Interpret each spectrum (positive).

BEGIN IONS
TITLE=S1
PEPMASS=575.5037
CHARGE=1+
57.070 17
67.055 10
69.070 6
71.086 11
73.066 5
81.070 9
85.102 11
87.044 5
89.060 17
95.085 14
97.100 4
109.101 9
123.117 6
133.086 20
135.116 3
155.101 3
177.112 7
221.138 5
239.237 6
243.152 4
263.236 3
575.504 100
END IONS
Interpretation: Likely formula C37H68O5 ([M+H-H2O]+, ion C37H67O4+). Likely class: Glycerolipids. It comes off at 10.4 min.
Annotated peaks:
  m/z 575.504 C37H67O4+ (precursor)
  m/z 263.236 C18H31O+
  m/z 239.237 C16H31O+
  m/z 135.116 C10H15+
  m/z 123.117 C9H15+
  m/z 109.101 C8H13+
  m/z 97.100 C7H13+
  m/z 95.085 C7H11+
  m/z 87.044 C4H7O2+
  m/z 85.102 C6H13+
  m/z 81.070 C6H9+
  m/z 73.066 C4H9O+
  m/z 71.086 C5H11+
  m/z 69.070 C5H9+
  m/z 67.055 C5H7+
  m/z 57.070 C4H9+

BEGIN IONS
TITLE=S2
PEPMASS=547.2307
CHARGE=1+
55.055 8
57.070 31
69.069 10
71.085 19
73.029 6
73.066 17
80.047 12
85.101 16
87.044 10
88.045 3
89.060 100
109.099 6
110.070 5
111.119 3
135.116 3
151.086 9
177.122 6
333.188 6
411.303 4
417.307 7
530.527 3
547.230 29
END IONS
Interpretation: By mass alone: 89.060 C4H9O2+, 87.044 C4H7O2+, 85.101 C6H13+, 71.085 C5H11+, 69.069 C5H9+, 57.070 C4H9+, 55.055 C4H7+. It comes off at 10.4 min.

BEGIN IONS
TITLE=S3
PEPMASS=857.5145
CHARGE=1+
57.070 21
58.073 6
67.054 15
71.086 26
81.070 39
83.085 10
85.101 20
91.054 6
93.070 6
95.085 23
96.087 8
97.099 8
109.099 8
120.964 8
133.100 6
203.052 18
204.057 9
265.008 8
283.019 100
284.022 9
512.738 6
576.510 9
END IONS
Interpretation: Tentative composition C43H79NaO13P+. It comes off at 10.9 min.
Annotated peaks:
  m/z 283.019 C6H13NaO9P+
  m/z 265.008 C6H11NaO8P+
  m/z 203.052 C6H12NaO6+
  m/z 95.085 C7H11+
  m/z 93.070 C7H9+
  m/z 91.054 C7H7+
  m/z 85.101 C6H13+
  m/z 83.085 C6H11+
  m/z 81.070 C6H9+
  m/z 71.086 C5H11+
  m/z 67.054 C5H7+
  m/z 57.070 C4H9+

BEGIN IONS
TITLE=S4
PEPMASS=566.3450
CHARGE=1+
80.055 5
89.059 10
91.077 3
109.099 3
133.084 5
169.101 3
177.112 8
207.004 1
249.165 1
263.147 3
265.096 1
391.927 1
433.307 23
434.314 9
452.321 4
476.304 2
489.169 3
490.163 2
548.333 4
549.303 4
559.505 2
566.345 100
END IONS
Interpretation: Tentative composition C32H49NNaO6+. Another ion of the same compound would help confirm this. It comes off at 10.2 min.
Annotated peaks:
  m/z 566.345 C32H49NNaO6+ (precursor)
  m/z 548.333 C32H47NNaO5+ loss of H2O
  m/z 433.307 C28H42NaO2+ loss of C4H7NO4
  m/z 169.101 C13H13+

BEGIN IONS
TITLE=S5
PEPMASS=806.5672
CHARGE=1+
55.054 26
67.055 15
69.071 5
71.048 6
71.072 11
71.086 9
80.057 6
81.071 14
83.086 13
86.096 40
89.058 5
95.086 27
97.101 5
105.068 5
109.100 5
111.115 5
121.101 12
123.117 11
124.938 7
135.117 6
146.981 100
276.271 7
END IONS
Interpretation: Likely formula C44H82NO8P ([M+Na]+, ion C44H82NNaO8P+). Likely class: Glycerophospholipids. It comes off at 10.1 min.
Annotated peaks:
  m/z 146.981 C2H5NaO4P+
  m/z 135.117 C10H15+
  m/z 123.117 C9H15+
  m/z 121.101 C9H13+
  m/z 97.101 C7H13+
  m/z 95.086 C7H11+
  m/z 86.096 C5H12N+
  m/z 83.086 C6H11+
  m/z 81.071 C6H9+
  m/z 71.086 C5H11+
  m/z 71.048 C4H7O+
  m/z 67.055 C5H7+
  m/z 55.054 C4H7+

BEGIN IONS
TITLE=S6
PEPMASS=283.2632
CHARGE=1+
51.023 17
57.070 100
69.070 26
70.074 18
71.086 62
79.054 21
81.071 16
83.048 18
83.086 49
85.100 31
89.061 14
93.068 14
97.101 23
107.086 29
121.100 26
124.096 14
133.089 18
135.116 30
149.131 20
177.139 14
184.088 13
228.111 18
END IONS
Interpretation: Tentatively the lipid FA 18:1 (C18H34O2, [M+H]+). It comes off at 10.8 min.
Annotated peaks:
  m/z 135.116 C10H15+ loss of C8H20O2
  m/z 107.086 C8H11+ loss of C10H24O2
  m/z 97.101 C7H13+ loss of C11H22O2
  m/z 83.086 C6H11+
  m/z 83.048 C5H7O+
  m/z 79.054 C6H7+
  m/z 71.086 C5H11+
  m/z 69.070 C5H9+
  m/z 57.070 C4H9+
  m/z 51.023 C4H3+

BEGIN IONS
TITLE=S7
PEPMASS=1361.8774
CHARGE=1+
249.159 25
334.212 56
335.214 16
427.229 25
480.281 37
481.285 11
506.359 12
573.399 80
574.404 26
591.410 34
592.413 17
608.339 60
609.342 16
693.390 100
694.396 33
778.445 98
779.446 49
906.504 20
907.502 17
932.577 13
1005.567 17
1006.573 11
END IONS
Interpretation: Tentative composition C66H117N14O16+. Much of the strong signal is not assigned to this ion. It comes off at 10.6 min.

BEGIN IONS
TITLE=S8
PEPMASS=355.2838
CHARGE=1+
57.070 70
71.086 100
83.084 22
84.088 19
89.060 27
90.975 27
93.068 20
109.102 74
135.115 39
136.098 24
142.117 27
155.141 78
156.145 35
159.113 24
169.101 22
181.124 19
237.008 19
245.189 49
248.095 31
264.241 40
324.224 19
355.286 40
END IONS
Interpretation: Tentative composition C21H39O4+. Much of the strong signal is not assigned to this ion. It comes off at 10.4 min.

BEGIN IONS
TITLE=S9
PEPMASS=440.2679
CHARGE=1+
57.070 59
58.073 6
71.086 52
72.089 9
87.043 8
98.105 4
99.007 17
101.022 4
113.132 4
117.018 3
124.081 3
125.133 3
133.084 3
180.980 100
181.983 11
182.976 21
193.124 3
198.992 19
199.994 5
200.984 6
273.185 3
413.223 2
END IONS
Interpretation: Composition C20H42NO7S+; not identified further. Likely class: Fatty Acyls. This scan alone may not settle the call. It comes off at 10.5 min.
Candidates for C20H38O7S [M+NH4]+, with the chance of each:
  Docusate, CCCCC(CC)COC(=O)CC(C(=O)OCC(CC)CCCC)S(=O)(=O)O 25%
  1,4-dioctoxy-1,4-dioxobutane-2-sulfonic acid, CCCCCCCCOC(=O)CC(C(=O)OCCCCCCCC)S(=O)(=O)O 5%
  4-hexadecoxy-4-oxo-2-sulfobutanoic acid, CCCCCCCCCCCCCCCCOC(=O)CC(C(=O)O)S(=O)(=O)O 3%
  not listed 67%
Annotated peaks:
  m/z 180.980 C4H5O6S+
  m/z 101.022 C4H5O3+
  m/z 99.007 C4H3O3+
  m/z 71.086 C5H11+
  m/z 57.070 C4H9+

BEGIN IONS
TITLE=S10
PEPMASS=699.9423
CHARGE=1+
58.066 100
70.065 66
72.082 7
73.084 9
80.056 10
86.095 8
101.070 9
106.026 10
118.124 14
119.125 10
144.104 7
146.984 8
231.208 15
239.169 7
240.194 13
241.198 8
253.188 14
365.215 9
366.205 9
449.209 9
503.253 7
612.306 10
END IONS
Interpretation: By mass alone: 70.065 C4H8N+, 58.066 C3H8N+. It comes off at 11.2 min.

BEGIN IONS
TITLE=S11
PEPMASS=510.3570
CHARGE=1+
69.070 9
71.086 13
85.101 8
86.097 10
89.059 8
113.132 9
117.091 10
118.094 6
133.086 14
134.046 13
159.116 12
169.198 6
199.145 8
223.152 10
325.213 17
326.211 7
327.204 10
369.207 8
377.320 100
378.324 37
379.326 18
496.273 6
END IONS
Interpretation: By mass alone: 134.046 C5H4N5+, 133.086 C6H13O3+, 117.091 C6H13O2+, 89.059 C4H9O2+, 86.097 C5H12N+, 85.101 C6H13+, 69.070 C5H9+. It comes off at 10.4 min.

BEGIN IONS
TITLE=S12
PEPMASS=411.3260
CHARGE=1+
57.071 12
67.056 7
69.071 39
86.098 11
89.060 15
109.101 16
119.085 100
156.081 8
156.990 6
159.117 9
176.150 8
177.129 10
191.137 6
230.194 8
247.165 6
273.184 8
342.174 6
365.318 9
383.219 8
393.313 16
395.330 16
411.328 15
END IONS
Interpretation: By mass alone: 159.117 C12H15+, 156.081 C11H10N+, 119.085 C9H11+, 89.060 C4H9O2+. It comes off at 9.8 min.

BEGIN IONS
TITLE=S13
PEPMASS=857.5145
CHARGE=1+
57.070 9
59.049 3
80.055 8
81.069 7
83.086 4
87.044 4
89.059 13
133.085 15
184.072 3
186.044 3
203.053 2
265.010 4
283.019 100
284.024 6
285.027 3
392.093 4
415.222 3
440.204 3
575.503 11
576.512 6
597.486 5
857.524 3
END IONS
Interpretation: Likely formula C43H79O13P ([M+Na]+, ion C43H79NaO13P+). Likely class: Glycerophospholipids. It comes off at 10.0 min.
Annotated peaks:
  m/z 857.524 C43H79NaO13P+ (precursor)
  m/z 575.503 C37H67O4+
  m/z 283.019 C6H13NaO9P+
  m/z 133.085 C6H13O3+
  m/z 89.059 C4H9O2+
  m/z 81.069 C6H9+
  m/z 57.070 C4H9+

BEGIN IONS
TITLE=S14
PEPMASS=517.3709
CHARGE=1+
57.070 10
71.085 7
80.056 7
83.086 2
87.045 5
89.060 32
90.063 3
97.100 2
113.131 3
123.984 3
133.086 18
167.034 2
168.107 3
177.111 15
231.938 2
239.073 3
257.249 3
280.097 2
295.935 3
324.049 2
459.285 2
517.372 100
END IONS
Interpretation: Likely formula C26H54O8 ([M+Na]+, ion C26H54NaO8+). Another ion of the same compound would help confirm this. It comes off at 10.5 min.
Annotated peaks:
  m/z 517.372 C26H54NaO8+ (precursor)
  m/z 177.111 C8H17O4+
  m/z 133.086 C6H13O3+
  m/z 89.060 C4H9O2+
  m/z 87.045 C4H7O2+
  m/z 83.086 C6H11+
  m/z 71.085 C5H11+
  m/z 57.070 C4H9+

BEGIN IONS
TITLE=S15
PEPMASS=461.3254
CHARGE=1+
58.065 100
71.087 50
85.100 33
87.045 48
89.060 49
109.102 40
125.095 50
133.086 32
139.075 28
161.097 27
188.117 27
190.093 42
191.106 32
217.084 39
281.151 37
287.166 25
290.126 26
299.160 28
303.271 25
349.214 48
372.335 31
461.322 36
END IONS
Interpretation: By mass alone: 133.086 C6H13O3+, 89.060 C4H9O2+, 58.065 C3H8N+. It comes off at 10.9 min.

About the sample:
Species: Tolypocladium inflatum
Mass spectrometer: 6545 Q-TOF LC/MS
Preparation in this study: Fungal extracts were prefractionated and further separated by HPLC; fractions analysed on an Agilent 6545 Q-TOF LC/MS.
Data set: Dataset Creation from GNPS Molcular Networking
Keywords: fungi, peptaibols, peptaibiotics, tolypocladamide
